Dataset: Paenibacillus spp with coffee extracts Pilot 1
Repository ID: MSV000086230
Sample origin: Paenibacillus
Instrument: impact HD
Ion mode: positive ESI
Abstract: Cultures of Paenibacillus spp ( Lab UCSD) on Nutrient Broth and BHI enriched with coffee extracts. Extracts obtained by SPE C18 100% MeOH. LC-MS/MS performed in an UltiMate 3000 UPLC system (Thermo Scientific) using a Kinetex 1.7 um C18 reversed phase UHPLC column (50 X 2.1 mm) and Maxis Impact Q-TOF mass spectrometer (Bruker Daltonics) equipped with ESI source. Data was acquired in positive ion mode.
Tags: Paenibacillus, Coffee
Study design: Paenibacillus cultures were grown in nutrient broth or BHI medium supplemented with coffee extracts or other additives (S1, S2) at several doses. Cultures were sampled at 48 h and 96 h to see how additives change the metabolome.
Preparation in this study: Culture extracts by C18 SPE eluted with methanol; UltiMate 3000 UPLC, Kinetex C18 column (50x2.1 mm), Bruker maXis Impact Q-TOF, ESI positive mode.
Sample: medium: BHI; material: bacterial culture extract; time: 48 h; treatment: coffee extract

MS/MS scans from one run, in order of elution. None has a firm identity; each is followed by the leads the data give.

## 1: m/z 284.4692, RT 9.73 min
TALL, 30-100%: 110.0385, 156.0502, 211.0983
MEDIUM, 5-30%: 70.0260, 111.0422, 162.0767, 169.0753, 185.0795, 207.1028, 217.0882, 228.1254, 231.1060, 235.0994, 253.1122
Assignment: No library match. No confident formula.

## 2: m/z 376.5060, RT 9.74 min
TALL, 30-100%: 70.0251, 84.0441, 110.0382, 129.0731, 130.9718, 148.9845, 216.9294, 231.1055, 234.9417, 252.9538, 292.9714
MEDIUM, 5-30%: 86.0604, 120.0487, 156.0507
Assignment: Reads as inorganic or metal-containing ion. A better scan would help confirm this. (p = 0.78)

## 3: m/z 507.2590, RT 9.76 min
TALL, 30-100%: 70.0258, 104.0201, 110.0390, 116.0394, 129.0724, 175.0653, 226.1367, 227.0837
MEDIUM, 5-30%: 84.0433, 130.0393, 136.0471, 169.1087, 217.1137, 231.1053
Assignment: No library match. No confident formula. Fragments with one fitting formula: 130.0393 C7H4N3+.

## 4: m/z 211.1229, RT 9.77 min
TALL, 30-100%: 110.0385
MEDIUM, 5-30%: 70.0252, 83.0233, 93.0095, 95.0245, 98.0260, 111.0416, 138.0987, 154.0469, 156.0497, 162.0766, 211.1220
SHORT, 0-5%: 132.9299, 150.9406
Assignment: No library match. No confident formula.

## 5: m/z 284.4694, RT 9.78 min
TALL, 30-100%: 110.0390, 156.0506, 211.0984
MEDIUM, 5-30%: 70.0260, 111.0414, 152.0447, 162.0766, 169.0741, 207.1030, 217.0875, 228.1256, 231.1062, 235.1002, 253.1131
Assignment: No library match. No confident formula.

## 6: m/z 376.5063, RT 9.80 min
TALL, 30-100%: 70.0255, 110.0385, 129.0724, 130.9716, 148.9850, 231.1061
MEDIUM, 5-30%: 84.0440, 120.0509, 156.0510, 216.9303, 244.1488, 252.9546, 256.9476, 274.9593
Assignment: Reads as inorganic or metal-containing ion. A better scan would help confirm this. (p = 0.78)

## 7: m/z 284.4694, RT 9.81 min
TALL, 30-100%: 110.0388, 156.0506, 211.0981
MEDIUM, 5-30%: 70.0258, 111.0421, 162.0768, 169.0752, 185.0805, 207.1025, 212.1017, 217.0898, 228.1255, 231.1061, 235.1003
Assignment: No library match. No confident formula.

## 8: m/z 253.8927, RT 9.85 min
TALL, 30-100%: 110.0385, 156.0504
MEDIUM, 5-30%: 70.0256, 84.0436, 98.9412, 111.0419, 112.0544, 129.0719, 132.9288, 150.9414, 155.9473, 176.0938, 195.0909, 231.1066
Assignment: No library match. No confident formula.

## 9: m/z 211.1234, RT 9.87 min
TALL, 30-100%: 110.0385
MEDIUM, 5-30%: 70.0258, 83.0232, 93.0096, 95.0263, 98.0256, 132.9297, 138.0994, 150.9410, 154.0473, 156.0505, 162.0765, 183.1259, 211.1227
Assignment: Tentative composition C14H15N2+. This spectrum alone may not be enough to confirm it. Much of the strong signal is not assigned to this ion.

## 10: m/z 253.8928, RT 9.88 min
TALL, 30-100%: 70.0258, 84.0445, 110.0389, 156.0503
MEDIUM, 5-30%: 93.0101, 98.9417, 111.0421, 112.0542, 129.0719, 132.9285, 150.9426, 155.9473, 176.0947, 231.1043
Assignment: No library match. No confident formula.

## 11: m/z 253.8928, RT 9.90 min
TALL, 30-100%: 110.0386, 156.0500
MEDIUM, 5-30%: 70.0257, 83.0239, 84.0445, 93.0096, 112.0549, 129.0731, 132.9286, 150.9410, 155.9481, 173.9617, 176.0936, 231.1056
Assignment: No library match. No confident formula.

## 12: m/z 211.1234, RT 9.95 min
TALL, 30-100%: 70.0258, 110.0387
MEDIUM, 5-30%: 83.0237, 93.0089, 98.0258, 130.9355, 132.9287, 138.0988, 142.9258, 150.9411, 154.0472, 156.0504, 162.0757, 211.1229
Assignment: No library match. No confident formula.

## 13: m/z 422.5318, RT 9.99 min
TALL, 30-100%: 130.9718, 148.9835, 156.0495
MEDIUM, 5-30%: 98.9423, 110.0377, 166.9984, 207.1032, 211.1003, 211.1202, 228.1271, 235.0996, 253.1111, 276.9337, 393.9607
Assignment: Reads as inorganic or metal-containing ion. A better scan would help confirm this. (p = 0.78)

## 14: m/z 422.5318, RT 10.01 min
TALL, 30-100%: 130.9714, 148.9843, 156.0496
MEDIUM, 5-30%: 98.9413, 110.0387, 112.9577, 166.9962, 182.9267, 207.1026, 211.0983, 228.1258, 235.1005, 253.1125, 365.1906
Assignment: Reads as inorganic or metal-containing ion. A better scan would help confirm this. (p = 0.78)

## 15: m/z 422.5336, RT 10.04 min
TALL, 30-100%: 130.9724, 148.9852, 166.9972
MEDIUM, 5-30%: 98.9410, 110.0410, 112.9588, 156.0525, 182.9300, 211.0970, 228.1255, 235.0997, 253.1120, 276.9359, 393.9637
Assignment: Reads as inorganic or metal-containing ion. A better scan would help confirm this. (p = 0.78)
